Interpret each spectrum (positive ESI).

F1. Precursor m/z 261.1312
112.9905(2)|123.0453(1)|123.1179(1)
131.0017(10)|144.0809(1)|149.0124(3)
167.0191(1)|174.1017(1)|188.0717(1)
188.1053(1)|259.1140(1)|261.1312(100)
By mass alone: 123.1179 C9H15+. Retention 105 s.

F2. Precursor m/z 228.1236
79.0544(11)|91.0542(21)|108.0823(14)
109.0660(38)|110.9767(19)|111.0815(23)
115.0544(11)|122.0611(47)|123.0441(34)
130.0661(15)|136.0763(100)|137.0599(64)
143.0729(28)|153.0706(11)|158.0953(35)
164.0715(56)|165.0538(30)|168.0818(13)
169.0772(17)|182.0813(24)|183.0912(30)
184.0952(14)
Ion formula probably C11H18NO4+. (p = 0.82). Retention 147 s.
Assigned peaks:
79.0544 C6H7+ (loss of C5H11NO4)
91.0542 C7H7+ (loss of C4H11NO4)
109.0660 C7H9O+ (loss of C4H9NO3)
111.0815 C7H11O+ (loss of C4H7NO3)
115.0544 C9H7+ (loss of C2H11NO4)
123.0441 C7H7O2+ (loss of C4H11NO2)
137.0599 C8H9O2+ (loss of C3H9NO2)
164.0715 C9H10NO2+ (loss of C2H8O2)
182.0813 C9H12NO3+ (loss of C2H6O)

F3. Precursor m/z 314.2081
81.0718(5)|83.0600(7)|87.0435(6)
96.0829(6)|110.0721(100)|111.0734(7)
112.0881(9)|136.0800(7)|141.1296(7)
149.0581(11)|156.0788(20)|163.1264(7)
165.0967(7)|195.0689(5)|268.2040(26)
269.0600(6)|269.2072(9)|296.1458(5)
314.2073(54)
Composition C15H28N3O4+; not identified further. A better scan would help confirm this. (p = 0.97). Retention 93 s.
Assigned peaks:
83.0600 C4H7N2+
87.0435 C4H7O2+
110.0721 C5H8N3+
112.0881 C5H10N3+
149.0581 C7H7N3O+•
268.2040 C14H26N3O2+ (loss of CH2O2)
314.2073 precursor

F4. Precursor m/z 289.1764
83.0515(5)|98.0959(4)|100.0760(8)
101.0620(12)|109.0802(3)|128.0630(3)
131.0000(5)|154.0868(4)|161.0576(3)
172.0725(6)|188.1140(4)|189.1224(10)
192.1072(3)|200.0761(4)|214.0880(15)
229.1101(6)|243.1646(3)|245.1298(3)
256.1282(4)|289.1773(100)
Composition C13H25N2O5+; not identified further. A better scan would help confirm this. Retention 77 s.

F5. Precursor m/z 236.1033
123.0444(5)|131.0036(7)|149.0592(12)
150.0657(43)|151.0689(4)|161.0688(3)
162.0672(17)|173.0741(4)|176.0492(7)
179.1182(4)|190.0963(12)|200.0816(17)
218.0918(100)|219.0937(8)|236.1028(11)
Ion formula probably C11H14N3O3+. This spectrum alone may not be enough to confirm it. Retention 92 s.

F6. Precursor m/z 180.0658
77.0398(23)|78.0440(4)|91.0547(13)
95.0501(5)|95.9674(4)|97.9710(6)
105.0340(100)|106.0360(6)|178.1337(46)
Composition C9H10NO3+; not identified further. A better scan would help confirm this. (p = 0.98). Retention 122 s.
Assigned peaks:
77.0398 C6H5+ (loss of C3H5NO3)
91.0547 C7H7+ (loss of C2H3NO3)
95.0501 C6H7O+ (loss of C3H3NO2)
105.0340 C7H5O+ (loss of C2H5NO2)

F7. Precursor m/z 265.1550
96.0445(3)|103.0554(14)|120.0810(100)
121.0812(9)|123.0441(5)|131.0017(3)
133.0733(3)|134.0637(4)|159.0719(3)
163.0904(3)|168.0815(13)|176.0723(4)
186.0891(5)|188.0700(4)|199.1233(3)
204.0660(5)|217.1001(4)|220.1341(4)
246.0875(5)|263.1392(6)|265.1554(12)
C14H21N2O3+; most likely C14H20N2O3 as [M+H]+. No structure assigned. Class: Carboxylic acids and derivatives. (p = 0.86). Retention 131 s.
Assigned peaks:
103.0554 C8H7+ (loss of C6H14N2O3)
120.0810 C8H10N+ (loss of C6H11NO3)
123.0441 C7H7O2+ (loss of C7H14N2O)
168.0815 C12H10N+ (loss of C2H11NO3)
220.1341 C13H18NO2+ (loss of CH3NO)
265.1554 precursor

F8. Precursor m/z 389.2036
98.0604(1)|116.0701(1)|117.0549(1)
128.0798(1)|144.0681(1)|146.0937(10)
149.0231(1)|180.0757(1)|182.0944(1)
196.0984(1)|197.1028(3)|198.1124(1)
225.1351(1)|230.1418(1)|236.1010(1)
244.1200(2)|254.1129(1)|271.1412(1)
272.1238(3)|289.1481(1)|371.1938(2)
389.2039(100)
Neutral losses: H2O to 371.1938. By mass alone: 117.0549 C5H9O3+, 98.0604 C5H8NO+. Tentative formulas, best first: C16H29N4O7+ (68% of fragment height). Retention 125 s.

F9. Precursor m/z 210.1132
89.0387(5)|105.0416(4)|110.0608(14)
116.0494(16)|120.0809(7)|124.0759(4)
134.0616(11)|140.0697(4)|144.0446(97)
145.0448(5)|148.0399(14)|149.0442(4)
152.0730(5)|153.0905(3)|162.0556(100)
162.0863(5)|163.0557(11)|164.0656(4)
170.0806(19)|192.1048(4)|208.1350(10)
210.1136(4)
C11H16NO3+; most likely C11H15NO3 as [M+H]+. No structure assigned. (p = 0.71). Retention 57 s.
Assigned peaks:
89.0387 C7H5+ (loss of C4H11NO3)
110.0608 C6H8NO+ (loss of C5H8O2)
116.0494 C8H6N+ (loss of C3H10O3)
120.0809 C8H10N+ (loss of C3H6O3)
144.0446 C9H6NO+ (loss of C2H10O2)
148.0399 C8H6NO2+ (loss of C3H10O)
162.0556 C9H8NO2+ (loss of C2H8O)
210.1136 precursor

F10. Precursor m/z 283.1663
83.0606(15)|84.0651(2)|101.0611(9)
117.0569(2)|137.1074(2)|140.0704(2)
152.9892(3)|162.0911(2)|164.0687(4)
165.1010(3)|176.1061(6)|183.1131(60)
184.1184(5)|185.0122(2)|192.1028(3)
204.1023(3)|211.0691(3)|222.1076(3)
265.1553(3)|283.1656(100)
Tentative formulas, best first: C14H23N2O4+ (42% of fragment height). The first would be C14H22N2O4 as [M+H]+. Under C14H23N2O4+: main product ions: 265.1553 C14H21N2O3+, 204.1023 C12H14NO2+, 192.1028 C11H14NO2+, 183.1131 C9H15N2O2+, 83.0606 C4H7N2+. Retention 101 s.

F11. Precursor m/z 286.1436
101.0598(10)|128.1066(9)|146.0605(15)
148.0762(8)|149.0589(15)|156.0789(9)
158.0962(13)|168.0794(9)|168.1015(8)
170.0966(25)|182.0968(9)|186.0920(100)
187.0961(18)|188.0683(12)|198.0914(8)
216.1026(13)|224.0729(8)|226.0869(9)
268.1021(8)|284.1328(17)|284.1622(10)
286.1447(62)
Ion formula probably C17H20NO3+. (p = 0.55). Retention 144 s.
Assigned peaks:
101.0598 C5H9O2+ (loss of C12H11NO)
128.1066 C7H14NO+ (loss of C10H6O2)
146.0605 C9H8NO+ (loss of C8H12O2)
148.0762 C9H10NO+ (loss of C8H10O2)
158.0962 C11H12N+ (loss of C6H8O3)
170.0966 C12H12N+ (loss of C5H8O3)
182.0968 C13H12N+ (loss of C4H8O3)
186.0920 C12H12NO+ (loss of C5H8O2)
198.0914 C13H12NO+ (loss of C4H8O2)
216.1026 C13H14NO2+ (loss of C4H6O)
226.0869 C14H12NO2+ (loss of C3H8O)
286.1447 precursor

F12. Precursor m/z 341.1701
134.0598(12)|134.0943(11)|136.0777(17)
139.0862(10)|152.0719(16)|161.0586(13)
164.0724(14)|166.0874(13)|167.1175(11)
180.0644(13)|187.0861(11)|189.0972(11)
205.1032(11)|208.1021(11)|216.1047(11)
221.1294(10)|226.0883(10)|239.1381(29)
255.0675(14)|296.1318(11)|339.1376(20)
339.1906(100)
By mass alone: 166.0874 C9H12NO2+. Retention 142 s.

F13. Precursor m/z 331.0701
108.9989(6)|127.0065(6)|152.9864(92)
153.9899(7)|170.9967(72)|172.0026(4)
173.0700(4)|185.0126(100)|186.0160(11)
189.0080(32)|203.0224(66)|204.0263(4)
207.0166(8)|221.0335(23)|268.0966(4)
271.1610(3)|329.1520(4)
Likely metal adduct ion. (p = 0.53). Retention 98 s.

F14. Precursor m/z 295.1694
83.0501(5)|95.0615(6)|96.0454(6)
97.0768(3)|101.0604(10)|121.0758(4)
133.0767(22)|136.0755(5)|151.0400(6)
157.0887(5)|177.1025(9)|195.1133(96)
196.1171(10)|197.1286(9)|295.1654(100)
Tentative formulas, best first: C12H27N2O4S+ (73% of fragment height). The first would be C12H26N2O4S as [M+H]+. Under C12H27N2O4S+: fragment formulas: 197.1286 C10H17N2O2+, 195.1133 C10H15N2O2+, 177.1025 C10H13N2O+, 151.0400 C8H7O3+, 136.0755 C8H10NO+, 133.0767 C8H9N2+, 121.0758 C7H9N2+, 101.0604 C5H9O2+, 96.0454 C5H6NO+, 95.0615 C5H7N2+, 83.0501 C5H7O+. Retention 139 s.

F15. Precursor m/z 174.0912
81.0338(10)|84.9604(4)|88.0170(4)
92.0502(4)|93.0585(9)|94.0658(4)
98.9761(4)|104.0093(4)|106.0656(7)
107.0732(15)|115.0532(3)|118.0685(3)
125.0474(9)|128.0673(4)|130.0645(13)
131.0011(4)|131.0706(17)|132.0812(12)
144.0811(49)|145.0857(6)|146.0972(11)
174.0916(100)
Ion formula probably C11H12NO+. This spectrum alone may not be enough to confirm it. (p = 0.80). Retention 53 s.
Assigned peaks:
81.0338 C5H5O+ (loss of C6H7N)
92.0502 C6H6N+ (loss of C5H6O)
93.0585 C6H7N+•
94.0658 C6H8N+ (loss of C5H4O)
106.0656 C7H8N+ (loss of C4H4O)
107.0732 C7H9N+•
132.0812 C9H10N+ (loss of C2H2O)
144.0811 C10H10N+ (loss of CH2O)
146.0972 C10H12N+ (loss of CO)
174.0916 precursor

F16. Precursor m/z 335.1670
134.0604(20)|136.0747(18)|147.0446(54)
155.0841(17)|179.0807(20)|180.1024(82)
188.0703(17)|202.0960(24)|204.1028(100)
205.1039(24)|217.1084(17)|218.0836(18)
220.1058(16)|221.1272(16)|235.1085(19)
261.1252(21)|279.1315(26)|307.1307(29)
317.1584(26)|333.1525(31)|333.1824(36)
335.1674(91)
No confident match or formula. Retention 142 s.

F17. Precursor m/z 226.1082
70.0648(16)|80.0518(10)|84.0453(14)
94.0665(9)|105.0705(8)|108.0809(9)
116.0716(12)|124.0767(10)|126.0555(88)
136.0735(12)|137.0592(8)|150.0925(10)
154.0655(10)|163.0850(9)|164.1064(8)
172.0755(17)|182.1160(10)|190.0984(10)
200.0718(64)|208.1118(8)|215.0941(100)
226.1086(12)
Ion formula probably C11H16NO4+. A better scan would help confirm this. Retention 58 s.

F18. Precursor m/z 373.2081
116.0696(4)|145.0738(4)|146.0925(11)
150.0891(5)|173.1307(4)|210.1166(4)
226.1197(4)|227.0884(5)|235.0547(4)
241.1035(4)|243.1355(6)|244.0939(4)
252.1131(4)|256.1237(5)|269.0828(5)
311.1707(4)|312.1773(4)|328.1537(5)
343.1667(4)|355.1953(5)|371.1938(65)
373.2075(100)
By mass alone: 146.0925 C5H12N3O2+. Tentative formulas, best first: C16H29N4O6+ (49% of fragment height). Retention 133 s.

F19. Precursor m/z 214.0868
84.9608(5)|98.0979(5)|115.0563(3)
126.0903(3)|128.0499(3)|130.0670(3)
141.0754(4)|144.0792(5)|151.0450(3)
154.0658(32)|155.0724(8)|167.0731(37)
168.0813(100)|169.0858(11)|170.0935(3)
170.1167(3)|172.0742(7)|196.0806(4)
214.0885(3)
Ion formula probably C13H12NO2+. Another ion of the same compound would help confirm this. (p = 0.87). Retention 136 s.
Assigned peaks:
154.0658 C11H8N+ (loss of C2H4O2)
167.0731 C12H9N+•
168.0813 C12H10N+ (loss of CH2O2)
214.0885 precursor

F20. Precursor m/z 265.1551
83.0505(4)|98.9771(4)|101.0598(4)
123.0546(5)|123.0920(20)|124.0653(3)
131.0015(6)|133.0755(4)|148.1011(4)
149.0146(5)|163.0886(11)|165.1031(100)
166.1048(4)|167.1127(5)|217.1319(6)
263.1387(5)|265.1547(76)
By mass alone: 165.1031 C9H13N2O+, 123.0920 C7H11N2+. Tentative formulas, best first: C14H21N2O3+ (35% of fragment height). Retention 68 s.

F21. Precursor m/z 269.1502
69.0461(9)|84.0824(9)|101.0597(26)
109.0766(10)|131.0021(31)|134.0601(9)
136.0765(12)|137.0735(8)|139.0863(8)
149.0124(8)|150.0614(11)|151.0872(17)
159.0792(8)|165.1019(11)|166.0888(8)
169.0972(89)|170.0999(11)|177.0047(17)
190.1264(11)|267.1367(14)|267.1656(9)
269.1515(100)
Ion formula probably C13H21N2O4+. (p = 0.55). Retention 42 s.
Assigned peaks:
101.0597 C5H9O2+ (loss of C8H12N2O2)
109.0766 C6H9N2+ (loss of C7H12O4)
134.0601 C8H8NO+ (loss of C5H13NO3)
136.0765 C8H10NO+ (loss of C5H11NO3)
139.0863 C7H11N2O+ (loss of C6H10O3)
151.0872 C8H11N2O+ (loss of C5H10O3)
165.1019 C9H13N2O+ (loss of C4H8O3)
169.0972 C8H13N2O2+ (loss of C5H8O2)
269.1515 precursor

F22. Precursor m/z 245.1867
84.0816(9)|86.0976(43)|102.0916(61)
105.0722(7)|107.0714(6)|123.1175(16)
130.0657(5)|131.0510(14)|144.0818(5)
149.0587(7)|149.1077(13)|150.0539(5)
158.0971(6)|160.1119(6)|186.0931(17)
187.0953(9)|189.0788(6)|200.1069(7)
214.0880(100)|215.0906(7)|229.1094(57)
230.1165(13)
Composition C12H25N2O3+; not identified further. A better scan would help confirm this. Much of the strong signal is not assigned to this ion. Retention 134 s.
